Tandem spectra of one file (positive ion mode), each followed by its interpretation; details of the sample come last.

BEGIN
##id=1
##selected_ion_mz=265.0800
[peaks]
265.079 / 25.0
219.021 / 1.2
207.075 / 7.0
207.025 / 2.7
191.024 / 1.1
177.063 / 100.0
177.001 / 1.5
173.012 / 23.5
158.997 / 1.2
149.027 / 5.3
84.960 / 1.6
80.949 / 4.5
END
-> Candidate ion formulas, none certain: C12H13N2O5+, score 0.17. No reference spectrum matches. RT = 0.8 min

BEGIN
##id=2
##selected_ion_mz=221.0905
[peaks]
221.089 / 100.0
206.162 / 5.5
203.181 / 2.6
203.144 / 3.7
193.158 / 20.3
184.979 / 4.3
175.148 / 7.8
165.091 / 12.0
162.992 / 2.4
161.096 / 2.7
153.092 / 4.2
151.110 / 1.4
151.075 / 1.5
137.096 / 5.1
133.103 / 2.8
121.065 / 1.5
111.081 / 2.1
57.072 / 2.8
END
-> Ion formula probably C9H14N2NaO3+. This ion alone may not settle the call. RT = 1.0 min

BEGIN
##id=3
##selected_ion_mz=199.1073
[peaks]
199.108 / 100.0 = C9H15N2O3+ precursor
181.098 / 14.5 = C9H13N2O2+
181.056 / 0.8
171.116 / 2.0
163.088 / 3.4 = C9H11N2O+
157.986 / 0.6
157.975 / 1.1
155.085 / 0.9
153.102 / 11.1 = C8H13N2O+
141.016 / 0.6
135.092 / 1.2 = C8H11N2+
125.069 / 4.0
121.075 / 0.8 = C7H9N2+
111.117 / 14.4 = C8H15+
111.042 / 20.0
109.074 / 0.7
70.066 / 0.9 = C4H8N+
69.071 / 2.8 = C5H9+
END
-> C9H15N2O3+; most likely C9H14N2O3 as [M+H]+. No structure assigned. Estimated probability 0.81. RT = 1.1 min

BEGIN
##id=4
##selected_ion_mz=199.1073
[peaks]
199.108 / 100.0 = C9H15N2O3+ precursor
181.097 / 16.2 = C9H13N2O2+
171.114 / 1.1 = C8H15N2O2+
163.087 / 3.3 = C9H11N2O+
157.977 / 0.7
153.102 / 11.7 = C8H13N2O+
135.092 / 0.7 = C8H11N2+
125.071 / 3.9 = C6H9N2O+
121.076 / 0.8 = C7H9N2+
111.117 / 12.0 = C8H15+
111.042 / 14.4
71.051 / 0.5
70.066 / 0.9 = C4H8N+
69.071 / 3.2 = C5H9+
END
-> C9H15N2O3+; most likely C9H14N2O3 as [M+H]+. No structure assigned. Estimated probability 0.81. RT = 1.2 min

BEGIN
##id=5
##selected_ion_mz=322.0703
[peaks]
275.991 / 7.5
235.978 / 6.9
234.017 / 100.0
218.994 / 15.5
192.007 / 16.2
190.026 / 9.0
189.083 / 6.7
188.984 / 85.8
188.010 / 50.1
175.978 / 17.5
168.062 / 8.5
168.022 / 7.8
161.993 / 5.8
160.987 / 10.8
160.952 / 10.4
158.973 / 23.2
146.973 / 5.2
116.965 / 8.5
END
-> Candidate ion formulas, none certain: C10H16N3O7S+, score 0.15. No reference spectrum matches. RT = 1.4 min

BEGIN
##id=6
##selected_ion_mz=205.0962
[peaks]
205.096 / 29.1 = C11H13N2O2+ precursor
188.070 / 100.0 = C11H10NO2+
186.993 / 2.8
163.018 / 2.5
160.097 / 6.0
159.975 / 8.7
159.136 / 3.4
159.090 / 4.2 = C10H11N2+
159.032 / 7.9
159.002 / 3.3
158.973 / 15.7
149.133 / 3.3
149.023 / 23.1
146.060 / 16.0 = C9H8NO+
144.078 / 3.1
131.001 / 2.9
128.951 / 3.0
114.985 / 3.2
END
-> C11H13N2O2+; most likely C11H12N2O2 as [M+H]+. No structure assigned. This scan alone may not settle the call. Estimated probability 0.75. RT = 5.7 min

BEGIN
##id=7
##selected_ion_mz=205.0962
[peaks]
205.097 / 25.1 = C11H13N2O2+ precursor
188.070 / 100.0 = C11H10NO2+
186.993 / 2.2
160.095 / 3.3
159.976 / 5.0
159.139 / 2.4
159.093 / 3.3
159.032 / 5.1
159.002 / 1.9
158.973 / 8.9
149.023 / 12.6
146.059 / 13.8 = C9H8NO+
144.081 / 2.3
141.959 / 1.5
141.066 / 1.5
130.999 / 1.7
128.951 / 1.5
114.984 / 1.9
END
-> C11H13N2O2+; most likely C11H12N2O2 as [M+H]+. No structure assigned. This scan alone may not settle the call. Estimated probability 0.76. RT = 5.7 min

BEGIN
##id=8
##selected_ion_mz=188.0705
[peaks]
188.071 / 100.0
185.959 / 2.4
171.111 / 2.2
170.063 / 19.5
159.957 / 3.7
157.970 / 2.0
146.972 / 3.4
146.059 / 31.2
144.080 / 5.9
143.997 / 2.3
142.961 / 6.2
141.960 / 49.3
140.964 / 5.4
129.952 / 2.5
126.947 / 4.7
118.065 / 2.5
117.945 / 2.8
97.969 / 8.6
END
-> The ion is C11H10NO2+. RT = 5.8 min

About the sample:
Sample origin: Aspergillus sydowii
Instrument: TripleTOF 5600
Study design: Aspergillus sydowii was grown at optimal (1 M) and saturated (5.13 M) NaCl to study the metabolome under hypersaline stress. Culture supernatants were compared with their matching salt media controls without the fungus.
This injection: method: TripleTOF 5600+ positive, Phenyl-Hexyl nanoLC; strain: EXF-12860; material: culture supernatant; treatment: 1 M NaCl (optimal); time: 4 days
Dataset: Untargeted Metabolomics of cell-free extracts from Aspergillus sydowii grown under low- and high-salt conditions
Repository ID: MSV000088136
